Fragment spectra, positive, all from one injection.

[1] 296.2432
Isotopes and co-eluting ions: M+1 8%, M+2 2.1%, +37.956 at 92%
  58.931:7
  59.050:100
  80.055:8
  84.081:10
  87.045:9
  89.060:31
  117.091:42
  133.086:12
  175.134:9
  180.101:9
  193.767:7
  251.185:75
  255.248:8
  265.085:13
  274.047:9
Best ion formula, uncertain: C14H34NO5+. tR 7.5 min. Collision energy 30.
Candidates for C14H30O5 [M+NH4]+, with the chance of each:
- CCOCC(C)OCC(C)OCC(C)OCC(C)O 27%
- 2-[2-[2-(2-ethoxypropoxy)propoxy]propoxy]propan-1-ol, CCOC(C)COC(C)COC(C)COC(C)CO 8%
- CCOCCCOCCCOCCCOCCCO (in silico) 3%
- none of these 62%
Fragment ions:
- 251.185 = C12H27O5+
- 133.086 = C6H13O3+
- 117.091 = C6H13O2+
- 89.060 = C4H9O2+
- 87.045 = C4H7O2+
- 59.050 = C3H7O+

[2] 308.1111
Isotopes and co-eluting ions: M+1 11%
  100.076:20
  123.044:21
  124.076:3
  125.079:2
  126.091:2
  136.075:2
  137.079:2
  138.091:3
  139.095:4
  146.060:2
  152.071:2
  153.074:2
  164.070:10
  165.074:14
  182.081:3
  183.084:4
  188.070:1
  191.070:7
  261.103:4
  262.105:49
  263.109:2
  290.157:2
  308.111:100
Losses from the precursor: CH2O2 to 262.105. By mass alone: 124.076 C7H10NO+, 123.044 C7H7O2+, 100.076 C5H10NO+. No formula scored well. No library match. tR 7.5 min. Collision energy 30.

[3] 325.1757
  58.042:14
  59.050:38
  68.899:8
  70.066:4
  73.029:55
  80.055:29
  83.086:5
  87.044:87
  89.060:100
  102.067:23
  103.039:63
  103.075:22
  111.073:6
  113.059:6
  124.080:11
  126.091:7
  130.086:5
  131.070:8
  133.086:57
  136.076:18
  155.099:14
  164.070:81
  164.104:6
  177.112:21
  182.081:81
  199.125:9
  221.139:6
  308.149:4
Best ion formula, uncertain: C16H25N2O5+. Another ion of the same compound would help confirm this. The spectrum may be mixed. tR 7.5 min. Collision energy 30.
Fragment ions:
- 308.149 = C16H22NO5+
- 182.081 = C9H12NO3+
- 177.112 = C8H17O4+
- 164.070 = C9H10NO2+
- 136.076 = C8H10NO+
- 133.086 = C6H13O3+
- 131.070 = C6H11O3+
- 130.086 = C6H12NO2+
- 126.091 = C7H12NO+
- 113.059 = C6H9O2+
- 103.075 = C5H11O2+
- 103.039 = C4H7O3+
- 89.060 = C4H9O2+
- 87.044 = C4H7O2+
- 83.086 = C6H11+
- 73.029 = C3H5O2+
- 70.066 = C4H8N+
- 59.050 = C3H7O+

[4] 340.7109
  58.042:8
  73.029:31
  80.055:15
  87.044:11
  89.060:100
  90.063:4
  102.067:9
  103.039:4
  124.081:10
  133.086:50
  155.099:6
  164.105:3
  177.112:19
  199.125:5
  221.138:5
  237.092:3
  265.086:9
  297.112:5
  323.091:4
By mass alone: 133.086 C6H13O3+, 89.060 C4H9O2+, 87.044 C4H7O2+, 73.029 C3H5O2+. Often a marker: 133.086 (polyethylene glycol unit), 89.060 (polyethylene glycol unit); isomers are possible. No formula scored well. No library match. The spectrum may be mixed. tR 7.5 min. Collision energy 30.

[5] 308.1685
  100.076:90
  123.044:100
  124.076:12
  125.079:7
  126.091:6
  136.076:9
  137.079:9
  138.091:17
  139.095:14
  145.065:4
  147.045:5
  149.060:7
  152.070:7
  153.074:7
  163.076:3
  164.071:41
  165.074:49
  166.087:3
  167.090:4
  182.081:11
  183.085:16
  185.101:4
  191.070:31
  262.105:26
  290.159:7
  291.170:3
The ion is C16H23N2O4+. What was isolated is the M+1 isotope of that ion. The spectrum may be mixed. tR 7.5 min. Collision energy 30.

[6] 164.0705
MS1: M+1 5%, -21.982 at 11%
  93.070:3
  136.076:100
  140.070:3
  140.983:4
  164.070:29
The ion is C9H10NO2+. This scan alone may not settle the call. tR 7.6 min. Collision energy 30.
Fragment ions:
- 164.070 = C9H10NO2+ precursor
- 136.076 = C8H10NO+

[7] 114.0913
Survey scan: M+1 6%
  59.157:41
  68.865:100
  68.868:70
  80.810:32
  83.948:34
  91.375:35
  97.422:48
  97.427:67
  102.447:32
Best ion formula, uncertain: C6H12NO+. This scan alone may not settle the call. Some main peaks are unassigned, so the spectrum may be mixed. tR 7.6 min. Collision energy 30.

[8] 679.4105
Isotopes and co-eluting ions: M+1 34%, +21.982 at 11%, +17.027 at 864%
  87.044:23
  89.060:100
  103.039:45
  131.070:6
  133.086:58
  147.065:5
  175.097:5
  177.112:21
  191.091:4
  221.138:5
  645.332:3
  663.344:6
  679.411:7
Likely HO-PEG15-OH, OCCOCCOCCOCCOCCOCCOCCOCCOCCOCCOCCOCCOCCOCCOCCO (C30H62O16, [M+H]+). Class: Organooxygen compounds. tR 7.6 min. Collision energy 30.
Candidates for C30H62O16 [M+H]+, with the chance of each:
- HO-PEG15-OH, OCCOCCOCCOCCOCCOCCOCCOCCOCCOCCOCCOCCOCCOCCOCCO 83%
- none of these 17%
Fragment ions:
- 679.411 = C30H63O16+ precursor
- 221.138 = C10H21O5+ from *CCOCCOCCOCCOCCO
- 177.112 = C8H17O4+ from *CCOCCOCCOCCO
- 175.097 = C8H15O4+
- 147.065 = C6H11O4+
- 133.086 = C6H13O3+ from *CCOCCOCCO
- 131.070 = C6H11O3+
- 103.039 = C4H7O3+
- 89.060 = C4H9O2+ from *CCOCCO
- 87.044 = C4H7O2+

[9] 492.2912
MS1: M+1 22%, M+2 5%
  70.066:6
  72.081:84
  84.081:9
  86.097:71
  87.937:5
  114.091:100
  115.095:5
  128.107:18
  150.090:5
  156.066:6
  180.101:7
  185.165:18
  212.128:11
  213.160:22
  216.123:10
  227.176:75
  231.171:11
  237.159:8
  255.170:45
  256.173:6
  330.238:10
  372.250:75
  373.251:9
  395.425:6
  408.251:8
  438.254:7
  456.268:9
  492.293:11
Likely formula C22H41N3O9 ([M+H]+, ion C22H42N3O9+). tR 7.6 min. Collision energy 30.
Fragment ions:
- 492.293 = C22H42N3O9+ precursor
- 408.251 = C21H34N3O5+
- 372.250 = C18H34N3O5+
- 330.238 = C16H32N3O4+
- 255.170 = C13H23N2O3+
- 237.159 = C13H21N2O2+
- 231.171 = C11H23N2O3+
- 227.176 = C12H23N2O2+
- 216.123 = C10H18NO4+
- 213.160 = C11H21N2O2+
- 212.128 = C11H18NO3+
- 185.165 = C10H21N2O+
- 180.101 = C10H14NO2+
- 156.066 = C7H10NO3+
- 128.107 = C7H14NO+
- 114.091 = C6H12NO+
- 86.097 = C5H12N+
- 84.081 = C5H10N+
- 72.081 = C4H10N+
- 70.066 = C4H8N+

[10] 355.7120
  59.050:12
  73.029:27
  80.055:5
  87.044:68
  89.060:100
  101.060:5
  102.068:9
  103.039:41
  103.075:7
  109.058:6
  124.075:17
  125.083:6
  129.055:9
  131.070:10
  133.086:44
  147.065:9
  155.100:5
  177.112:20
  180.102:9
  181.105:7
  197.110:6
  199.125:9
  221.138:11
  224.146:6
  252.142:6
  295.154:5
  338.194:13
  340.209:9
By mass alone: 147.065 C6H11O4+, 133.086 C6H13O3+, 131.070 C6H11O3+, 129.055 C6H9O3+, 103.075 C5H11O2+, 103.039 C4H7O3+, 89.060 C4H9O2+, 87.044 C4H7O2+, 73.029 C3H5O2+, 59.050 C3H7O+. Often a marker: 133.086 (polyethylene glycol unit), 89.060 (polyethylene glycol unit); isomers are possible. No formula scored well. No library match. The spectrum may be mixed. tR 7.6 min. Collision energy 30.

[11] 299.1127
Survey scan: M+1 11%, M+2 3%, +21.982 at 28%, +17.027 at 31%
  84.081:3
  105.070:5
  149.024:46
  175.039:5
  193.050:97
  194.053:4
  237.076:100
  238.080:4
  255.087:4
[M+H]+ of C14H18O7; best candidate, uncertain: O=C(OCCO)c1ccc(C(=O)OCCOCCO)cc1. Class: Benzene and substituted derivatives. tR 7.6 min. Collision energy 30.
Candidates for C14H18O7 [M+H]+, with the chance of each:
- O=C(OCCO)c1ccc(C(=O)OCCOCCO)cc1 67%
- none of these 33%
Fragment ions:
- 255.087 = C12H15O6+
- 237.076 = C12H13O5+
- 193.050 = C10H9O4+
- 149.024 = C8H5O3+
- 105.070 = C8H9+

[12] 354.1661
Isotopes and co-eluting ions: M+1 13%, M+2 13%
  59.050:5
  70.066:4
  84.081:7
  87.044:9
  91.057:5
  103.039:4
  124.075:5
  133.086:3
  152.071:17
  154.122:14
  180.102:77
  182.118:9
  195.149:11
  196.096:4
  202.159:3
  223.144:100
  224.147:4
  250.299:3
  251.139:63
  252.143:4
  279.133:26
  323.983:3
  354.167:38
Losses from the precursor: C2H5NO2 to 279.133. Tentative formulas, best first: C16H24N3O6+ (94% of fragment height). If C16H24N3O6+: fragments: 279.133 C14H19N2O4+, 251.139 C13H19N2O3+, 223.144 C12H19N2O2+, 195.149 C11H19N2O+, 182.118 C10H16NO2+, 180.102 C10H14NO2+, 154.122 C9H16NO+, 152.071 C8H10NO2+, 124.075 C7H10NO+, 87.044 C4H7O2+, 84.081 C5H10N+, 70.066 C4H8N+, 59.050 C3H7O+. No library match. tR 7.6 min. Collision energy 30.

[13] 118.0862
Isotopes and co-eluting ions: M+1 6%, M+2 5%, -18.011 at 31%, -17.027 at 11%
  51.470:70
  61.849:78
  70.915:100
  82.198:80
Best ion formula, uncertain: C5H12NO2+. This scan alone may not settle the call. Some main peaks are unassigned, so the spectrum may be mixed. tR 7.6 min. Collision energy 30.

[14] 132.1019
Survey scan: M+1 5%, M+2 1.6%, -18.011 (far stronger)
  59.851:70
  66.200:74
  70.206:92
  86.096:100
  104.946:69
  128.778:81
The ion is C6H14NO2+. This scan alone may not settle the call. Some main peaks are unassigned, so the spectrum may be mixed. tR 7.6 min. Collision energy 30.

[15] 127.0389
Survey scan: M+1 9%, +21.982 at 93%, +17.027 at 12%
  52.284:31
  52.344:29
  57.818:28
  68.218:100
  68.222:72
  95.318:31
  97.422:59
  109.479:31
Best ion formula, uncertain: C6H7O3+. This scan alone may not settle the call. Some main peaks are unassigned, so the spectrum may be mixed. tR 7.6 min. Collision energy 30.

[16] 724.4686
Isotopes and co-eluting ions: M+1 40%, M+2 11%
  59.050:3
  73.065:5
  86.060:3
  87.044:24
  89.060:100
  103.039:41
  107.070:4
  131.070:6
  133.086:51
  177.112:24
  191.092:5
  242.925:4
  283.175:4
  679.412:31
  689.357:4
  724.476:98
Losses from the precursor: C2H7N to 679.412. By mass alone: 133.086 C6H13O3+, 131.070 C6H11O3+, 103.039 C4H7O3+, 89.060 C4H9O2+, 87.044 C4H7O2+. Often a marker: 133.086 (polyethylene glycol unit), 89.060 (polyethylene glycol unit); isomers are possible. No formula scored well. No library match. tR 7.6 min. Collision energy 30.

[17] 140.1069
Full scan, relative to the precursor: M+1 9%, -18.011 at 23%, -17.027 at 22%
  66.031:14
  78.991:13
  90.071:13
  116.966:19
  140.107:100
Best ion formula, uncertain: C8H14NO+. tR 7.6 min. Collision energy 30.

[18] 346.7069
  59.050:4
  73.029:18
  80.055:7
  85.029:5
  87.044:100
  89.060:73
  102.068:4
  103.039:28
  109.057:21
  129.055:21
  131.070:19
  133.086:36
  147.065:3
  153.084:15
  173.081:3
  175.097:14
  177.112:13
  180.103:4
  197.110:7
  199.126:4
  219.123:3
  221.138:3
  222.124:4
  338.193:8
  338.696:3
By mass alone: 133.086 C6H13O3+, 131.070 C6H11O3+, 129.055 C6H9O3+, 103.039 C4H7O3+, 89.060 C4H9O2+, 87.044 C4H7O2+, 85.029 C4H5O2+, 73.029 C3H5O2+. Often a marker: 133.086 (polyethylene glycol unit), 89.060 (polyethylene glycol unit); isomers are possible. No formula scored well. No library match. The spectrum may be mixed. tR 7.6 min. Collision energy 30.

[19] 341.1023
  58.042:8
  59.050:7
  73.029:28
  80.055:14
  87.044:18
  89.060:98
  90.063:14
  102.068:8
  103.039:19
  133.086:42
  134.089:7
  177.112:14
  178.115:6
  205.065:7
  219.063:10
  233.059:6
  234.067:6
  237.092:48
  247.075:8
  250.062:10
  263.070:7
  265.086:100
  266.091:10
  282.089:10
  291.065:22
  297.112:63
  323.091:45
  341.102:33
Best ion formula, uncertain: C19H17O6+. The spectrum may be mixed. tR 7.6 min. Collision energy 30.
Fragment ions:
- 341.102 = C19H17O6+ precursor
- 323.091 = C19H15O5+
- 297.112 = C18H17O4+
- 291.065 = C18H11O4+
- 282.089 = C17H14O4+•
- 265.086 = C17H13O3+
- 263.070 = C17H11O3+
- 250.062 = C16H10O3+•
- 247.075 = C17H11O2+
- 237.092 = C16H13O2+
- 233.059 = C16H9O2+
- 205.065 = C15H9O+
- 103.039 = C4H7O3+
- 89.060 = C4H9O2+
- 87.044 = C4H7O2+
- 73.029 = C3H5O2+
- 59.050 = C3H7O+

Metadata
Instrument: Thermo Scientific Q Exactive Plus
Repository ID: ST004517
